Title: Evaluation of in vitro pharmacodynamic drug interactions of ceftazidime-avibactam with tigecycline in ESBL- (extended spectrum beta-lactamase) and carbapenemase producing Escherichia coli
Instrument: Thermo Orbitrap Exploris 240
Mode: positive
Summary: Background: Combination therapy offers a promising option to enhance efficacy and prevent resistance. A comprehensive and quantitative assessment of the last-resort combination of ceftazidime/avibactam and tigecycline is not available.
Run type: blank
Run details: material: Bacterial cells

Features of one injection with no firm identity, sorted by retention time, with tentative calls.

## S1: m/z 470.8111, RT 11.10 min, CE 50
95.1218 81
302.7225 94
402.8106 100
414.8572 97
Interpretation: Reads as inorganic or metal-containing ion. Confidence 0.65.

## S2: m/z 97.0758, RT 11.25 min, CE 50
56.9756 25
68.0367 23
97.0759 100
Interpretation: Composition C5H9N2+; not identified further. This ion alone may not settle the call.

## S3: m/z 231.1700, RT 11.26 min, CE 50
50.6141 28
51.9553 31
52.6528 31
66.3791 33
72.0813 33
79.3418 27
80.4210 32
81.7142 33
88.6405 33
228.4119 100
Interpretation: Composition C11H23N2O3+; not identified further. A better scan would help confirm this. Some main peaks are unassigned, so the spectrum may be mixed.

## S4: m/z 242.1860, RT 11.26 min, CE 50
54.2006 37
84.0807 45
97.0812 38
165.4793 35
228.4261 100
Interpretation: Composition C12H24N3O2+; not identified further. A better scan would help confirm this. Some main peaks are unassigned, so the spectrum may be mixed.

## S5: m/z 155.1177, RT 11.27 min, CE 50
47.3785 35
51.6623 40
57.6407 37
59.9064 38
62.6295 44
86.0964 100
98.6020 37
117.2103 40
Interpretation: Composition C8H15N2O+; not identified further. A better scan would help confirm this. Some main peaks are unassigned, so the spectrum may be mixed.

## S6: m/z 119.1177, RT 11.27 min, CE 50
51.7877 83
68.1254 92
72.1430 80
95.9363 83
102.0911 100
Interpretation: Composition C5H15N2O+; not identified further. A better scan would help confirm this. Some main peaks are unassigned, so the spectrum may be mixed. The spectrum may be mixed.

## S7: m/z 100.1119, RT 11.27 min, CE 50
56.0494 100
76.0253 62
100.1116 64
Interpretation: C6H14N+; most likely C6H13N as [M+H]+. No structure assigned. A better scan would help confirm this. Confidence 0.93. The spectrum may be mixed.
Structure candidates for C6H13N [M+H]+, most likely first: Cyclohexylamine, NC1CCCCC1 0.19; 4-Methylpiperidine, CC1CCNCC1 0.08; Hexamethyleneimine, C1CCCNCC1 0.03; not listed 0.70
Assigned peaks: 56.0494 = C3H6N+ (loss of C3H8); 100.1116 = C6H14N+ (precursor)

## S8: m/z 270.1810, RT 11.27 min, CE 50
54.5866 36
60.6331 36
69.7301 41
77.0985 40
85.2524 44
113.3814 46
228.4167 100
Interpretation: Composition C13H24N3O3+; not identified further. A better scan would help confirm this. Some main peaks are unassigned, so the spectrum may be mixed.

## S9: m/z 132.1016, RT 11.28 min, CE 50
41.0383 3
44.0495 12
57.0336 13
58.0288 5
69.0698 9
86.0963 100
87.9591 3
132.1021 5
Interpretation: [M+H]+ of C6H13NO2; probably Leucine, CC(C)CC(N)C(=O)O or a near isomer. Class: Carboxylic acids and derivatives. Confidence 0.84.
Structure candidates for C6H13NO2 [M+H]+, most likely first: Leucine, CC(C)CC(N)C(=O)O 0.84; not listed 0.16
Assigned peaks: 44.0495 = C2H6N+ (loss of C4H8O2); 57.0336 = C3H5O+ (loss of C3H9NO); 58.0288 = C2H4NO+ (loss of C4H10O); 69.0698 = C5H9+ (loss of CH5NO2); 86.0963 = C5H12N+ (loss of CH2O2); 132.1021 = C6H14NO2+ (precursor)

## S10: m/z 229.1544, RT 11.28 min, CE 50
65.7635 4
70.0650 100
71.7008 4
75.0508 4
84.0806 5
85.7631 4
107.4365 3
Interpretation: Composition C11H21N2O3+; not identified further. Confidence 0.93.
Assigned peaks: 70.0650 = C4H8N+; 84.0806 = C5H10N+

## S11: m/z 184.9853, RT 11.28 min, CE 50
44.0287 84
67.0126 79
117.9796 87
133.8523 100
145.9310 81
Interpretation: Reads as inorganic or metal-containing ion. Confidence 0.65.

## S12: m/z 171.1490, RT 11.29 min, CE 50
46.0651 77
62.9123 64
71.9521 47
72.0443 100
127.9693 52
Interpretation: C9H19N2O+; most likely C9H18N2O as [M+H]+. No structure assigned. Confidence 0.73.
Assigned peaks: 46.0651 = C2H8N+; 72.0443 = C3H6NO+ (loss of C6H13N)

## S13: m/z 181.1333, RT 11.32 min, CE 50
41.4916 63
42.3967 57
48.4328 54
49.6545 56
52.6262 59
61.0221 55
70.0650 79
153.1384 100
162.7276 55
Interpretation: C10H17N2O+; most likely C10H16N2O as [M+H]+. No structure assigned. Some main peaks are unassigned, so the spectrum may be mixed.

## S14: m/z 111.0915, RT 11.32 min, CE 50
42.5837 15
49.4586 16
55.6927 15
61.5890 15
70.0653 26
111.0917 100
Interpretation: Composition C6H11N2+; not identified further. A better scan would help confirm this.

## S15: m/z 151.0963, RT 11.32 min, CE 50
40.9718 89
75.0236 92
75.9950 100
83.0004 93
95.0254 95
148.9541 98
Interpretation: Tentative composition C6H15O4+. Some main peaks are unassigned, so the spectrum may be mixed. The spectrum may be mixed.

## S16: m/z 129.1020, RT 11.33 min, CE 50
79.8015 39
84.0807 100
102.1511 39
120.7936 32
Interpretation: Composition C6H13N2O+; not identified further. A better scan would help confirm this. Some main peaks are unassigned, so the spectrum may be mixed.

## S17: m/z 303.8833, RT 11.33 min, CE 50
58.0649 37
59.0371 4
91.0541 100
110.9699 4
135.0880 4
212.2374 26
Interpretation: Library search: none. Formula: undetermined. The spectrum may be mixed.

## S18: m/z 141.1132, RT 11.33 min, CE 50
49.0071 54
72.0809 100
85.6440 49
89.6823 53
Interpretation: Composition C6H13N4+; not identified further. A better scan would help confirm this. Confidence 0.98. The spectrum may be mixed.
Assigned peaks: 49.0071 = C4H+ (loss of C2H12N4); 72.0809 = C4H10N+ (loss of C2H3N3)

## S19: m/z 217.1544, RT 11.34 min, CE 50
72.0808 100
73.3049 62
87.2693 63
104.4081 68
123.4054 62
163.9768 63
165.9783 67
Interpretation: Composition C10H21N2O3+; not identified further. A better scan would help confirm this. Some main peaks are unassigned, so the spectrum may be mixed. The spectrum may be mixed.

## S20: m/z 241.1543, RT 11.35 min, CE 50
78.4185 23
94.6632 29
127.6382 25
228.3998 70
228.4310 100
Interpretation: Composition C12H21N2O3+; not identified further. A better scan would help confirm this. Some main peaks are unassigned, so the spectrum may be mixed.

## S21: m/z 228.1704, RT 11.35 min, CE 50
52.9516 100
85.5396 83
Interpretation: Composition C11H22N3O2+; not identified further. A better scan would help confirm this. The spectrum may be mixed.

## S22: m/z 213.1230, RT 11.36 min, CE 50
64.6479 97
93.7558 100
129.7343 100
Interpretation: Composition C10H17N2O3+; not identified further. A better scan would help confirm this. Some main peaks are unassigned, so the spectrum may be mixed.

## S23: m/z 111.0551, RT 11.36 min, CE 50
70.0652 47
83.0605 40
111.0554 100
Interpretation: Composition C5H7N2O+; not identified further.

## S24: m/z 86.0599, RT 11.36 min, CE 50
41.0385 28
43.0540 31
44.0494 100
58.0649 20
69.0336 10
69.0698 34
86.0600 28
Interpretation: C4H8NO+; most likely C4H7NO as [M+H]+. No structure assigned. Confidence 0.89. The spectrum may be mixed.
Structure candidates for C4H7NO [M+H]+, most likely first: pyrrolidin-3-one, O=C1CCNC1 0.10; 2-methylazetidin-3-one, CC1NCC1=O 0.03; not listed 0.87
Assigned peaks: 41.0385 = C3H5+ (loss of CH3NO); 43.0540 = C3H7+ (loss of HNCO); 44.0494 = C2H6N+ (loss of C2H2O); 58.0649 = C3H8N+ (loss of CO); 69.0336 = C4H5O+ (loss of NH3); 86.0600 = C4H8NO+ (precursor)

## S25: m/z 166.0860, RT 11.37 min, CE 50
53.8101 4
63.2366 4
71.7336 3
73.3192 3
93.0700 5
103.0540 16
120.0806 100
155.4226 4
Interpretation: [M+H]+ of C9H11NO2: Phenylalanine, NC(Cc1ccccc1)C(=O)O. Class: Carboxylic acids and derivatives. Confidence 0.95.
Structure candidates for C9H11NO2 [M+H]+, most likely first: Phenylalanine, NC(Cc1ccccc1)C(=O)O 0.95; not listed 0.05
Assigned peaks: 93.0700 = C7H9+ (*Cc1ccccc1); 103.0540 = C8H7+ (loss of CH5NO2); 120.0806 = C8H10N+ phenylalanine immonium

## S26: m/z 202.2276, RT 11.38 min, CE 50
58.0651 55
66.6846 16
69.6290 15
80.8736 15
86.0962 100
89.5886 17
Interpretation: C11H28N3+; most likely C11H27N3 as [M+H]+. No structure assigned. Confidence 0.71.
Structure candidates for C11H27N3 [M+H]+, most likely first: 2,6,10-Trimethyl-2,6,10-triazaundecane, CN(C)CCCN(C)CCCN(C)C 0.29; not listed 0.71
Assigned peaks: 58.0651 = C3H8N+; 86.0962 = C5H12N+

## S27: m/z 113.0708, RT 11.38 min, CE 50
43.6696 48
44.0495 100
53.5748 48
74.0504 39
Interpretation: Composition C5H9N2O+; not identified further. A better scan would help confirm this.

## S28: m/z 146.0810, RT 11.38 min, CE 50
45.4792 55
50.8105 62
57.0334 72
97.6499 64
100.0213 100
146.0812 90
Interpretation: Tentative composition C6H12NO3+. Some main peaks are unassigned, so the spectrum may be mixed.

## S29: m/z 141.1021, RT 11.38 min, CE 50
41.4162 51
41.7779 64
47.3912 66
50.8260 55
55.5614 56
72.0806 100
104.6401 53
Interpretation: Composition C7H13N2O+; not identified further. A better scan would help confirm this. Some main peaks are unassigned, so the spectrum may be mixed. The spectrum may be mixed.

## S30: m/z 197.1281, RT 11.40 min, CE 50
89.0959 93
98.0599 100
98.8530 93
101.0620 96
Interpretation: Tentative composition C10H17N2O2+. Confidence 0.90.
Assigned peaks: 89.0959 = C5H13O+; 98.0599 = C5H8NO+ (loss of C5H9NO)

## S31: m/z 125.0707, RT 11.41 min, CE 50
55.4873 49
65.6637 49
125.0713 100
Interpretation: Tentative composition C6H9N2O+. This ion alone may not settle the call.

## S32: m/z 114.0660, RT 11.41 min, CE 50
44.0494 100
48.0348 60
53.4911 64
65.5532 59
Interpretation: Composition C4H8N3O+; not identified further. A better scan would help confirm this. Some main peaks are unassigned, so the spectrum may be mixed. The spectrum may be mixed.

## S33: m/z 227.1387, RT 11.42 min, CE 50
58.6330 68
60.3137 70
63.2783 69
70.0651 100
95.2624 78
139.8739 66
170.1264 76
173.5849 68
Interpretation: Composition C11H19N2O3+; not identified further. A better scan would help confirm this. Some main peaks are unassigned, so the spectrum may be mixed.

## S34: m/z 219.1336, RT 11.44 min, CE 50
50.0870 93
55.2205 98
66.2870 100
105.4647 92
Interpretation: Composition C9H19N2O4+; not identified further. A better scan would help confirm this. Some main peaks are unassigned, so the spectrum may be mixed.
